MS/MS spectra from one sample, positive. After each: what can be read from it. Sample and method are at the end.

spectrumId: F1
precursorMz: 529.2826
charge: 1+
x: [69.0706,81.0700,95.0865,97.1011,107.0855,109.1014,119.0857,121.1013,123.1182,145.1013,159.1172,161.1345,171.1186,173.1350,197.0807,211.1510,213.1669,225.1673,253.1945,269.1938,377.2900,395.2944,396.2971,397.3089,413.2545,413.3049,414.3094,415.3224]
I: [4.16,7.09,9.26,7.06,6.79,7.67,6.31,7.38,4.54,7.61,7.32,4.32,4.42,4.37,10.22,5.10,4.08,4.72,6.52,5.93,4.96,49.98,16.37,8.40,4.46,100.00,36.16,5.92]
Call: Composition C27H45O8S+; not identified further. Elutes at 4.5 min.

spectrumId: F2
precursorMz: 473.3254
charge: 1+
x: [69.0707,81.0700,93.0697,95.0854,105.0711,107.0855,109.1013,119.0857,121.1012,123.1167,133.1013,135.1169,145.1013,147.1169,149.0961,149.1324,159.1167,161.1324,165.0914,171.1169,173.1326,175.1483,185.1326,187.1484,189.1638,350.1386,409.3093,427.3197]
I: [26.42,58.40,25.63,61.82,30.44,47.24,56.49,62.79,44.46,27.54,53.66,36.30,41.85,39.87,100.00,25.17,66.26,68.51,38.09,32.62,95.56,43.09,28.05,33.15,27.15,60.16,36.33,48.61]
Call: C29H45O5+; most likely C29H44O5 as [M+H]+. No structure assigned. Elutes at 4.5 min.
Peaks:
  427.3197 = C28H43O3+ loss of CH2O2
  409.3093 = C28H41O2+ loss of CH2O2 + H2O
  189.1638 = C14H21+
  187.1484 = C14H19+
  185.1326 = C14H17+
  175.1483 = C13H19+
  173.1326 = C13H17+
  171.1169 = C13H15+
  165.0914 = C10H13O2+
  161.1324 = C12H17+
  159.1167 = C12H15+
  149.1324 = C11H17+
  149.0961 = C10H13O+
  147.1169 = C11H15+
  145.1013 = C11H13+
  135.1169 = C10H15+
  133.1013 = C10H13+
  123.1167 = C9H15+
  121.1012 = C9H13+
  119.0857 = C9H11+
  109.1013 = C8H13+
  107.0855 = C8H11+
  105.0711 = C8H9+
  95.0854 = C7H11+
  93.0697 = C7H9+
  81.0700 = C6H9+
  69.0707 = C5H9+

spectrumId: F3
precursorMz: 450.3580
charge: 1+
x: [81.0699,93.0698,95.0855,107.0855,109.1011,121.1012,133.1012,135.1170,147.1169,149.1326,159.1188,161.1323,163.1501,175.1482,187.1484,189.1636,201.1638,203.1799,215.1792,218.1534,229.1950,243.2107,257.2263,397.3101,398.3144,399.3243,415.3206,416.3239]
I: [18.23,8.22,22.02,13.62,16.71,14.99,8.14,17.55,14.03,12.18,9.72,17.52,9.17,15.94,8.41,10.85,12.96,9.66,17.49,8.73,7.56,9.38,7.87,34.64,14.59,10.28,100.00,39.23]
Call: C27H48NO4+; most likely C27H44O4 as [M+NH4]+. No structure assigned. Elutes at 4.5 min.
Peaks:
  415.3206 = C27H43O3+ loss of H2O + NH3
  397.3101 = C27H41O2+ loss of 2 H2O + NH3
  257.2263 = C19H29+
  243.2107 = C18H27+
  229.1950 = C17H25+
  218.1534 = C14H20NO+
  215.1792 = C16H23+
  203.1799 = C15H23+
  201.1638 = C15H21+
  189.1636 = C14H21+
  187.1484 = C14H19+
  175.1482 = C13H19+
  161.1323 = C12H17+
  149.1326 = C11H17+
  147.1169 = C11H15+
  135.1170 = C10H15+
  133.1012 = C10H13+
  121.1012 = C9H13+
  109.1011 = C8H13+
  107.0855 = C8H11+
  95.0855 = C7H11+
  93.0698 = C7H9+
  81.0699 = C6H9+

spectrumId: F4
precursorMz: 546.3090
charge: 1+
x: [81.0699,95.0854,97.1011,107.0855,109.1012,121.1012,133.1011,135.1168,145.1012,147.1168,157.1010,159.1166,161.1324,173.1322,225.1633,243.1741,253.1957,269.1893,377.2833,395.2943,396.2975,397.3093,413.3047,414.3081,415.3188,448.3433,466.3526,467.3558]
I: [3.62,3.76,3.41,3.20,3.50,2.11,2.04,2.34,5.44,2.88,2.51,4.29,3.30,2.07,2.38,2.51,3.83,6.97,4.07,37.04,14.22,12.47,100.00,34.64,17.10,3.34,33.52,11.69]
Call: Tentative composition C27H48NO8S+. This scan alone may not settle the call. Elutes at 4.5 min.

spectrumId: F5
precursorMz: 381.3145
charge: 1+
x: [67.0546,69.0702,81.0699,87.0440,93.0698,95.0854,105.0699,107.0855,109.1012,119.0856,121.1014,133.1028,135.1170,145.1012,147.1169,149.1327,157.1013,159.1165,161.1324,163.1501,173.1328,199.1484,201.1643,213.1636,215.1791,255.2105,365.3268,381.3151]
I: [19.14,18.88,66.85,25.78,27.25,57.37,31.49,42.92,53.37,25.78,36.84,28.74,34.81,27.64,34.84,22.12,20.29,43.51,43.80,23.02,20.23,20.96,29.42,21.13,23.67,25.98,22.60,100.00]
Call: C27H41O+; most likely C27H44O3 as [M+H-2H2O]+. No structure assigned. Elutes at 4.5 min.
Possible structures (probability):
  9% CC(CCC(=O)C(C)(C)OO)C1CCC2C3CC=C4CCCCC4(C)C3CCC12C as [M+H-2H2O]+
  9% 24-keto-25dehydrocholesterol, C=C(C)C(=O)CCC(C)C1CCC2C3CC=C4CC(O)CCC4(C)C3CCC12C as [M+H-H2O]+
  8% CC(C=O)=CCCC(C)C1CCC2C3CC=C4CC(O)CCC4(C)C3CCC12C as [M+H-H2O]+
  6% CC(CCCC(C)C1CCC2C3CC=C4CCCCC4(C)C3CCC12C)C(=O)OO as [M+H-2H2O]+
  6% C=C(C)C(CCC(C)C1CCC2C3CC=C4CC(O)CCC4(C)C3CCC12C)OO as [M+H-2H2O]+
  62% none of these
Peaks:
  381.3151 = C27H41O+ precursor
  255.2105 = C19H27+
  215.1791 = C16H23+
  213.1636 = C16H21+
  201.1643 = C15H21+
  199.1484 = C15H19+
  173.1328 = C13H17+
  161.1324 = C12H17+
  159.1165 = C12H15+
  157.1013 = C12H13+
  149.1327 = C11H17+
  147.1169 = C11H15+
  145.1012 = C11H13+
  135.1170 = C10H15+
  121.1014 = C9H13+
  119.0856 = C9H11+
  109.1012 = C8H13+
  107.0855 = C8H11+
  105.0699 = C8H9+
  95.0854 = C7H11+
  93.0698 = C7H9+
  81.0699 = C6H9+
  69.0702 = C5H9+
  67.0546 = C5H7+

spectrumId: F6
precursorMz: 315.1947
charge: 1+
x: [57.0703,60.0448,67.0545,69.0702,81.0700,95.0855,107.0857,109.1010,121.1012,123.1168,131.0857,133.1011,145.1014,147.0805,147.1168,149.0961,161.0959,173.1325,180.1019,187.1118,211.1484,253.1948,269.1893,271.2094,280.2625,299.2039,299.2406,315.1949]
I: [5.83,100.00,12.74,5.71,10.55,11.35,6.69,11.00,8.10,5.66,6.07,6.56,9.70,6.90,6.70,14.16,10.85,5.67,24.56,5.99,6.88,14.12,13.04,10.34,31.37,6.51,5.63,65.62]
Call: Tentative composition C18H28NaO3+. Elutes at 4.5 min.

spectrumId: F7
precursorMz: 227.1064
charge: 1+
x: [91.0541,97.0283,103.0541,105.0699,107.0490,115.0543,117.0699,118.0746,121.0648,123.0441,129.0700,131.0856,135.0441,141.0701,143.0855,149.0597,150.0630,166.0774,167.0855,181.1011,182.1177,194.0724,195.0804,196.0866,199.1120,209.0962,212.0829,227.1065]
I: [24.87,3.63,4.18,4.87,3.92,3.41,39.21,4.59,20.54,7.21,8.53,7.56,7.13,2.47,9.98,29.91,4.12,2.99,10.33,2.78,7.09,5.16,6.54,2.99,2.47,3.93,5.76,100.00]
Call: [M+H]+ of C15H14O2; best candidate, uncertain: Pinosylvin methyl ether, COc1cc(O)cc(C=Cc2ccccc2)c1. Elutes at 4.5 min.
Possible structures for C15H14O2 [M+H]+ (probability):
  65% Pinosylvin methyl ether, COc1cc(O)cc(C=Cc2ccccc2)c1
  4% C=C1C(OC)=CC(=O)C1C=Cc1ccccc1
  3% 5-methoxy-2-[(E)-2-phenylethenyl]phenol, COc1ccc(C=Cc2ccccc2)c(O)c1
  28% none of these
Peaks:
  227.1065 = C15H15O2+ precursor
  212.0829 = C14H12O2+•
  209.0962 = C15H13O+ loss of H2O
  199.1120 = C14H15O+ loss of CO
  195.0804 = C14H11O+ loss of CH4O
  194.0724 = C14H10O+•
  181.1011 = C14H13+ loss of CH2O2
  167.0855 = C13H11+ loss of C2H4O2
  149.0597 = C9H9O2+ loss of C6H6
  143.0855 = C11H11+ loss of C4H4O2
  141.0701 = C11H9+ loss of C4H6O2
  135.0441 = C8H7O2+ loss of C7H8
  131.0856 = C10H11+ loss of C5H4O2
  129.0700 = C10H9+ loss of C5H6O2
  123.0441 = C7H7O2+
  121.0648 = C8H9O+
  117.0699 = C9H9+
  115.0543 = C9H7+
  107.0490 = C7H7O+
  105.0699 = C8H9+
  103.0541 = C8H7+
  97.0283 = C5H5O2+
  91.0541 = C7H7+

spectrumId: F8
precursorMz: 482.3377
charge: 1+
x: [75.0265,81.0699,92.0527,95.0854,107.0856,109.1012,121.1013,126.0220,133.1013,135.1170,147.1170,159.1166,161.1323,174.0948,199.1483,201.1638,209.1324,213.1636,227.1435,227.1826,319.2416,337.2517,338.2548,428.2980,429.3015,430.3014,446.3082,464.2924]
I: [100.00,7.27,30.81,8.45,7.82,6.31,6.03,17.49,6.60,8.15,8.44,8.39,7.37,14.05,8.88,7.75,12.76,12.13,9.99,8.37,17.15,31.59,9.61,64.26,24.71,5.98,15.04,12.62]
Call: Small ions: 161.1323 C12H17+, 159.1166 C12H15+, 147.1170 C11H15+, 135.1170 C10H15+, 133.1013 C10H13+, 121.1013 C9H13+, 109.1012 C8H13+, 107.0856 C8H11+, 95.0854 C7H11+, 81.0699 C6H9+. Elutes at 4.5 min.

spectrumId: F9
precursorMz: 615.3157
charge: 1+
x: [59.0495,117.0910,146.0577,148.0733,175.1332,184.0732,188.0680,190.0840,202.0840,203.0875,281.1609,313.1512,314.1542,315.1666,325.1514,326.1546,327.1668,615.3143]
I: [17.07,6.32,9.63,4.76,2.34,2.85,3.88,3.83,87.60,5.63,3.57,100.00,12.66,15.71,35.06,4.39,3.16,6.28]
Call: [M+Na]+ of C33H44N4O6; best candidate, uncertain: Urobilinogen, CCC1=C(C)C(Cc2[nH]c(Cc3[nH]c(CC4NC(=O)C(C)=C4CC)c(C)c3CCC(=O)O)c(CCC(=O)O)c2C)NC1=O. Elutes at 4.5 min.
Possible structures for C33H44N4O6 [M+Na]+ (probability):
  56% Urobilinogen, CCC1=C(C)C(Cc2[nH]c(Cc3[nH]c(CC4NC(=O)C(C)=C4CC)c(C)c3CCC(=O)O)c(CCC(=O)O)c2C)NC1=O
  16% CCC1=C(C)C(Cc2[nH]c(Cc3[nH]c(CC4NC(=O)C(CC)=C4C)c(C)c3CCC(=O)O)c(CCC(=O)O)c2C)NC1=O
  28% none of these
Peaks:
  615.3143 = C33H44N4NaO6+ precursor
  202.0840 = C10H13NNaO2+
  148.0733 = C7H11NNaO+
  146.0577 = C7H9NNaO+
  117.0910 = C6H13O2+
  59.0495 = C3H7O+

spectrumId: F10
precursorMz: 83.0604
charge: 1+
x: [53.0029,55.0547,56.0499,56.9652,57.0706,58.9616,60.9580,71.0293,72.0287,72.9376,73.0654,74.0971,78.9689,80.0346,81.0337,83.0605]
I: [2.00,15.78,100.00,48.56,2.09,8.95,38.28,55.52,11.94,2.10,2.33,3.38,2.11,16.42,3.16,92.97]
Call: Composition C4H7N2+; not identified further. This scan alone may not settle the call. Elutes at 4.5 min.

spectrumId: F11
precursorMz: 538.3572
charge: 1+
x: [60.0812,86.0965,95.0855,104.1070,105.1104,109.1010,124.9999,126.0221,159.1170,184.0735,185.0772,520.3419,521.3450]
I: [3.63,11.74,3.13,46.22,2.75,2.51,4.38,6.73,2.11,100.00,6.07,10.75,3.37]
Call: Small ions: 104.1070 C5H14NO+, 86.0965 C5H12N+. Often a marker: 104.1070 (choline); isomers are possible. Candidate ion formulas, none certain: C30H52NO5S+ 0.09. Elutes at 4.5 min.

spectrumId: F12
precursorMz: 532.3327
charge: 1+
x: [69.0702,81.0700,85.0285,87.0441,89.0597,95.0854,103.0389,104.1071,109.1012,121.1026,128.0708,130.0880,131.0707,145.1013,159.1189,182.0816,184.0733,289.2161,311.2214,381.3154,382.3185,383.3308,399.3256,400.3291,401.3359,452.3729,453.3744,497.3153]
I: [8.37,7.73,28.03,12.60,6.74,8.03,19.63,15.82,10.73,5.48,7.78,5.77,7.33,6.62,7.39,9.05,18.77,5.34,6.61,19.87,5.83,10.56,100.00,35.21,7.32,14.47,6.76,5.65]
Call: Small ions: 145.1013 C11H13+, 109.1012 C8H13+, 104.1071 C5H14NO+, 103.0389 C4H7O3+, 95.0854 C7H11+, 89.0597 C4H9O2+, 87.0441 C4H7O2+, 85.0285 C4H5O2+, 81.0700 C6H9+, 69.0702 C5H9+. Often a marker: 104.1071 (choline); isomers are possible. Elutes at 4.5 min.

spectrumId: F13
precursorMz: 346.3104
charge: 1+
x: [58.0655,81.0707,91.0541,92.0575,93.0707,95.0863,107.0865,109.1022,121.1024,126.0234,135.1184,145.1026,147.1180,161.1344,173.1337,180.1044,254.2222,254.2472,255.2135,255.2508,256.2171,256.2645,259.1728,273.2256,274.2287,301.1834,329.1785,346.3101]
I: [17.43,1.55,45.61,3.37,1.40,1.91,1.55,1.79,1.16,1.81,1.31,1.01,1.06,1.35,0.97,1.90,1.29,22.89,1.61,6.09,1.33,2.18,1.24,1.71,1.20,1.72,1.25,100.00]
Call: Tentatively CC(=O)CCCCCCCCCCCC[N+](C)(C)Cc1ccccc1 or a related isomer (C23H40NO, [M]+). Likely class: Benzene and substituted derivatives. Elutes at 4.6 min.
Possible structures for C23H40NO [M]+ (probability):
  69% CC(=O)CCCCCCCCCCCC[N+](C)(C)Cc1ccccc1
  31% none of these
Peaks:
  346.3101 = C23H40NO+ precursor
  256.2645 = C16H34NO+ loss of C7H6
  254.2472 = C16H32NO+ loss of C7H8
  95.0863 = C7H11+
  91.0541 = C7H7+
  58.0655 = C3H8N+

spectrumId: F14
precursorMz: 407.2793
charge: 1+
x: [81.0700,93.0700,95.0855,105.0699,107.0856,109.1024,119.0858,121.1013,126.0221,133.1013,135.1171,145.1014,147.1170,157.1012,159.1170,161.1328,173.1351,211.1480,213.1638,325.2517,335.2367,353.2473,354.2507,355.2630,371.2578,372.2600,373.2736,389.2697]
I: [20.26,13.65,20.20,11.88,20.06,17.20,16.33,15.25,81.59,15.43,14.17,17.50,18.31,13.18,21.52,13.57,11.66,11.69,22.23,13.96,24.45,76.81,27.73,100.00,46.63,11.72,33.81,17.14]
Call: Composition C24H39O5+; not identified further. Elutes at 4.6 min.
Peaks:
  389.2697 = C24H37O4+ loss of H2O
  371.2578 = C24H35O3+ loss of 2 H2O
  353.2473 = C24H33O2+ loss of 3 H2O
  335.2367 = C24H31O+ loss of H8O4
  325.2517 = C23H33O+ loss of CH6O4
  213.1638 = C16H21+
  211.1480 = C16H19+
  161.1328 = C12H17+
  159.1170 = C12H15+
  157.1012 = C12H13+
  147.1170 = C11H15+
  145.1014 = C11H13+
  135.1171 = C10H15+
  133.1013 = C10H13+
  121.1013 = C9H13+
  119.0858 = C9H11+
  109.1024 = C8H13+
  107.0856 = C8H11+
  105.0699 = C8H9+
  95.0855 = C7H11+
  93.0700 = C7H9+
  81.0700 = C6H9+

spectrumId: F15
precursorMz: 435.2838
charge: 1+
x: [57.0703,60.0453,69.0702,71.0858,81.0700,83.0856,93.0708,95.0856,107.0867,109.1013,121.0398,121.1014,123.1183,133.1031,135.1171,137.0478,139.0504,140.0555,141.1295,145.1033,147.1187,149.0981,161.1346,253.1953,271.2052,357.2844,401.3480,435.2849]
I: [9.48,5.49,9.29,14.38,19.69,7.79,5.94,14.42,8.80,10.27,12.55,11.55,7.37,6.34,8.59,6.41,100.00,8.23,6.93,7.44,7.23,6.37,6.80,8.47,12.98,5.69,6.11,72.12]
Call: C24H39N2O5+; most likely C24H38N2O5 as [M+H]+. No structure assigned. This scan alone may not settle the call. Elutes at 4.6 min.
Peaks:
  435.2849 = C24H39N2O5+ precursor
  271.2052 = C19H27O+
  253.1953 = C19H25+
  139.0504 = C6H7N2O2+
  135.1171 = C10H15+
  121.1014 = C9H13+
  121.0398 = C6H5N2O+
  109.1013 = C8H13+
  107.0867 = C8H11+
  95.0856 = C7H11+
  93.0708 = C7H9+
  83.0856 = C6H11+
  81.0700 = C6H9+
  71.0858 = C5H11+
  69.0702 = C5H9+
  60.0453 = C2H6NO+
  57.0703 = C4H9+

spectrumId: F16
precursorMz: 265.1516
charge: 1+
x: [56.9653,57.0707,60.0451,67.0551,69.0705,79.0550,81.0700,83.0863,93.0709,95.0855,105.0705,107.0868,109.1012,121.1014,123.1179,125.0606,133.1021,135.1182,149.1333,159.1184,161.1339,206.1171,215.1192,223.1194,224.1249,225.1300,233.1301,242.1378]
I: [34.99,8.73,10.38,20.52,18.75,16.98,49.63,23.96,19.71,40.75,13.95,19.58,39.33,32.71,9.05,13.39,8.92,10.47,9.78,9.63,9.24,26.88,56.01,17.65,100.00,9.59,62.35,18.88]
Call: Small ions: 125.0606 C7H9O2+, 123.1179 C9H15+, 121.1014 C9H13+, 109.1012 C8H13+, 107.0868 C8H11+, 95.0855 C7H11+, 93.0709 C7H9+, 83.0863 C6H11+, 81.0700 C6H9+, 79.0550 C6H7+, 69.0705 C5H9+, 67.0551 C5H7+, 60.0451 C2H6NO+, 57.0707 C4H9+. Elutes at 4.6 min.

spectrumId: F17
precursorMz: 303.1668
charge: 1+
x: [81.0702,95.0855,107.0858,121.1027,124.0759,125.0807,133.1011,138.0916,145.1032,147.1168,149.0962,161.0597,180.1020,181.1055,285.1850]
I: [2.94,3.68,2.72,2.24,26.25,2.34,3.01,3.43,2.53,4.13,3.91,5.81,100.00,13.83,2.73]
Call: C17H23N2O3+; most likely C17H22N2O3 as [M+H]+. No structure assigned. Elutes at 4.6 min.
Peaks:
  180.1020 = C10H14NO2+
  161.0597 = C10H9O2+
  147.1168 = C11H15+
  124.0759 = C7H10NO+

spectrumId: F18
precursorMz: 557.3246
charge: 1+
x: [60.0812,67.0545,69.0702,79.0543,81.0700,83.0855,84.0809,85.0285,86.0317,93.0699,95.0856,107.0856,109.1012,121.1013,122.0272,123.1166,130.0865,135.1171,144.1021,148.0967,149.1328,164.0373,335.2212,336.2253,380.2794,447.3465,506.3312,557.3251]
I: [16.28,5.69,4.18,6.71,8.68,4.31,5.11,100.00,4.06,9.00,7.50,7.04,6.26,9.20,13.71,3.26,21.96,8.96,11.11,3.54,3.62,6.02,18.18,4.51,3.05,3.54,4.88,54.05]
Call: Small ions: 135.1171 C10H15+, 121.1013 C9H13+, 109.1012 C8H13+, 107.0856 C8H11+, 95.0856 C7H11+, 93.0699 C7H9+, 85.0285 C4H5O2+, 84.0809 C5H10N+, 81.0700 C6H9+, 79.0543 C6H7+, 67.0545 C5H7+, 60.0812 C3H10N+. Often a marker: 85.0285 (the acylcarnitine marker); isomers are possible. Elutes at 4.6 min.

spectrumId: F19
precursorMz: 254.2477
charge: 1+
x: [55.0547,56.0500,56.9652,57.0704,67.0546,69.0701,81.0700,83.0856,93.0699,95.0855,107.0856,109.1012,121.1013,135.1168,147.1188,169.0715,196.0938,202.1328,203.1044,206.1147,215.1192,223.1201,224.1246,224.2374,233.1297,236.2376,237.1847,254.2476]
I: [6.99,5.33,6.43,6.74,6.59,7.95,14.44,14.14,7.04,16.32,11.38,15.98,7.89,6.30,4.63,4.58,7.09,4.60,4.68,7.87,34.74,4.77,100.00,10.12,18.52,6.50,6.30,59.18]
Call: Tentative composition C16H32NO+. Possibly formed in the source. Much of the strong signal is not assigned to this ion. Elutes at 4.6 min.

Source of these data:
Species: Mus musculus
Acquired on: Q-Exactive
Preparation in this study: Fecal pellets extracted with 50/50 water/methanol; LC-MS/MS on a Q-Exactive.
Latitude and longitude as deposited: 32.84 N, 117.26 W
Cage: 4
Medium: high-fat diet
Material: feces
Extract: 50/50 water/methanol
Genotype: LDLR knockout
Dose: 8 weeks
Treatment: room air control
Setting: On counter
Time: collection 9
Project: Mouse Fecal Metabolites
